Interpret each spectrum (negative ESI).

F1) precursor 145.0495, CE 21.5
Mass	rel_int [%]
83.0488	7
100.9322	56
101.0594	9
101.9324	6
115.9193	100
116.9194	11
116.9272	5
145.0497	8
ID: Likely inorganic or metal-containing ion. (p = 0.80) The spectrum may be mixed. Elutes at 20.9 min.

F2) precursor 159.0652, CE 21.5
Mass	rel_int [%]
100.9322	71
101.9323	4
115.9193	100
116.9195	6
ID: Likely inorganic or metal-containing ion. (p = 0.80) The spectrum may be mixed. Elutes at 20.9 min.

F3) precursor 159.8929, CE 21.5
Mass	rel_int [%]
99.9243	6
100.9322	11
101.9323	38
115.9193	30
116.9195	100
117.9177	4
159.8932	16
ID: Likely inorganic or metal-containing ion. (p = 0.80) The spectrum may be mixed. Elutes at 20.9 min.

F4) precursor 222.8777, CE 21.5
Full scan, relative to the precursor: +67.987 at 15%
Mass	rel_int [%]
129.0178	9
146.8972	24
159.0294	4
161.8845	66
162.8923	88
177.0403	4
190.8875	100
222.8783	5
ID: Likely inorganic or metal-containing ion. (p = 0.80). Elutes at 20.9 min.

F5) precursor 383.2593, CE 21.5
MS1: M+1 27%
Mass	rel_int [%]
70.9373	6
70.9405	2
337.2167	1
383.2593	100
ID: Tentative composition C25H35O3-. This scan alone may not settle the call. Elutes at 20.9 min.

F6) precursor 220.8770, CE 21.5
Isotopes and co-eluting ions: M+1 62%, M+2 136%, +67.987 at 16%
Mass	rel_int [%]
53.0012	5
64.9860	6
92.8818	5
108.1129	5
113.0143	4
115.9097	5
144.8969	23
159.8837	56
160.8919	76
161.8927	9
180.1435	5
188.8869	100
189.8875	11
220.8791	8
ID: Likely inorganic or metal-containing ion. (p = 0.80). Elutes at 20.9 min.

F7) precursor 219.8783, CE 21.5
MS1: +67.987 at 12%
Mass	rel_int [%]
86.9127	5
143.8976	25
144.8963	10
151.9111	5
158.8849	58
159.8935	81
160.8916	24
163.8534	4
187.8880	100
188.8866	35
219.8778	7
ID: Likely inorganic or metal-containing ion. (p = 0.80). Elutes at 20.9 min.

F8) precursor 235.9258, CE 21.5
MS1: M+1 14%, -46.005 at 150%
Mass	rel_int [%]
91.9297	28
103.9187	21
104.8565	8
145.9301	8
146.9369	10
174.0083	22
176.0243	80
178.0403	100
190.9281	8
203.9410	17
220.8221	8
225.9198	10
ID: Likely inorganic or metal-containing ion. (p = 0.80). Elutes at 20.9 min.

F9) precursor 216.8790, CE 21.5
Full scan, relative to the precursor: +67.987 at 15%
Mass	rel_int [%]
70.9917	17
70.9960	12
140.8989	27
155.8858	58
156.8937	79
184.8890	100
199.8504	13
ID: Likely inorganic or metal-containing ion. (p = 0.80). Elutes at 20.9 min.

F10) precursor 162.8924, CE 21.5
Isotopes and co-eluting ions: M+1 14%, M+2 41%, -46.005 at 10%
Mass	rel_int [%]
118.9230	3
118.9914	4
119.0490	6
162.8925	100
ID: Likely inorganic or metal-containing ion. This scan alone may not settle the call. (p = 0.78). Elutes at 20.9 min.

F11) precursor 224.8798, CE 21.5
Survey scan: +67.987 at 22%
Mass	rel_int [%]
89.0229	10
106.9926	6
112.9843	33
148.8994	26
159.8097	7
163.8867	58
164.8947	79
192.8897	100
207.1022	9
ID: Likely inorganic or metal-containing ion. (p = 0.80). Elutes at 20.9 min.

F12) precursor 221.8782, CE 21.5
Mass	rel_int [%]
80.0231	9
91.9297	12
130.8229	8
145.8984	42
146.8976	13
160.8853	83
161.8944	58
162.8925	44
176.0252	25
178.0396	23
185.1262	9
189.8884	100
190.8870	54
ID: Likely inorganic or metal-containing ion. (p = 0.80). Elutes at 20.9 min.

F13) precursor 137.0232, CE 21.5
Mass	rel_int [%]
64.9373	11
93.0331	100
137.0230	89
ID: Likely inorganic or metal-containing ion. This scan alone may not settle the call. (p = 0.78). Elutes at 21.0 min.

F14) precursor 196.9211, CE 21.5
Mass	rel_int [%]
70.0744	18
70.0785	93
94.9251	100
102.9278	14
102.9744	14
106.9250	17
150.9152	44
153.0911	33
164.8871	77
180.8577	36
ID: Likely inorganic or metal-containing ion. (p = 0.80) The spectrum may be mixed. Elutes at 21.0 min.

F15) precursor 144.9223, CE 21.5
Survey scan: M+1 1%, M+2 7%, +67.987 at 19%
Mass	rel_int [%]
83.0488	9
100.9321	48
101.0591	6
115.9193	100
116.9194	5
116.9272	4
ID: Likely inorganic or metal-containing ion. (p = 0.80). Elutes at 21.0 min.

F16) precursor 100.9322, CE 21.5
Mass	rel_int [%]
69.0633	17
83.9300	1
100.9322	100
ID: Likely inorganic or metal-containing ion. This scan alone may not settle the call. (p = 0.78). Elutes at 21.0 min.

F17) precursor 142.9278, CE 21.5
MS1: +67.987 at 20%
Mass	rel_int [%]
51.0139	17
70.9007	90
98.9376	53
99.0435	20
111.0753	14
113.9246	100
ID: Likely inorganic or metal-containing ion. (p = 0.80). Elutes at 21.0 min.

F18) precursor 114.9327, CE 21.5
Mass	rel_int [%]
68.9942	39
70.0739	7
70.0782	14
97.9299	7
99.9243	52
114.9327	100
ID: Likely inorganic or metal-containing ion. This scan alone may not settle the call. (p = 0.78). Elutes at 21.0 min.

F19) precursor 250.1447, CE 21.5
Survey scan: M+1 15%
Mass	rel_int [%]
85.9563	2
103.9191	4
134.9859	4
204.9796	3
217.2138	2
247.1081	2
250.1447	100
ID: Likely inorganic or metal-containing ion. This scan alone may not settle the call. (p = 0.78). Elutes at 21.0 min.

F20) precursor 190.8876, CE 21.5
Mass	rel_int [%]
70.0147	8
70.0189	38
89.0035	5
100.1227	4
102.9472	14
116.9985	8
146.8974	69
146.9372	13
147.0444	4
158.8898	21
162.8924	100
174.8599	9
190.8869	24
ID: Likely inorganic or metal-containing ion. (p = 0.80) The spectrum may be mixed. Elutes at 21.0 min.

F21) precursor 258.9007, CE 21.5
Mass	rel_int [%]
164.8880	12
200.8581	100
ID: Likely inorganic or metal-containing ion. (p = 0.65). Elutes at 21.0 min.

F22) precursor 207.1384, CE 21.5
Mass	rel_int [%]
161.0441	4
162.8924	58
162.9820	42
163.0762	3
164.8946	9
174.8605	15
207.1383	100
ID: Likely inorganic or metal-containing ion. (p = 0.80) The spectrum may be mixed. Elutes at 21.0 min.

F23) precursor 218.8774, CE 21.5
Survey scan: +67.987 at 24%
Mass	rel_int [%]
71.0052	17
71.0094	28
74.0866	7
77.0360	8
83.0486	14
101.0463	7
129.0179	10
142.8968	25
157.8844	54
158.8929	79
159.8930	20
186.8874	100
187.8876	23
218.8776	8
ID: Likely inorganic or metal-containing ion. (p = 0.80). Elutes at 21.0 min.

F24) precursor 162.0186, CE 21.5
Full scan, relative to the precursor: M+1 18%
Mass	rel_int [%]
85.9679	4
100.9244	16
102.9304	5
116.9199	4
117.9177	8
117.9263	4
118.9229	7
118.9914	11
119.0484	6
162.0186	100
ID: Likely inorganic or metal-containing ion. (p = 0.80). Elutes at 21.0 min.

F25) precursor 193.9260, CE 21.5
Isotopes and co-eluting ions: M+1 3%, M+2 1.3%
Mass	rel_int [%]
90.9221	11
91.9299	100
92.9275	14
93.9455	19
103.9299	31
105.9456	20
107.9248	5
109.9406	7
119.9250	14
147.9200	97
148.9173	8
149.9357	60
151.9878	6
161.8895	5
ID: Likely inorganic or metal-containing ion. (p = 0.80). Elutes at 21.0 min.

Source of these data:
Species: Solanum lycopersicum
Instrument: Thermo Q Exactive Plus Orbitrap
Sample metadata: treatment: hypoxia (48 h waterlogging); material: roots; extract: isopropanol/chloroform/methanol lipid extraction; strain: Moneymaker; method: C30 reversed phase, negative mode
Title: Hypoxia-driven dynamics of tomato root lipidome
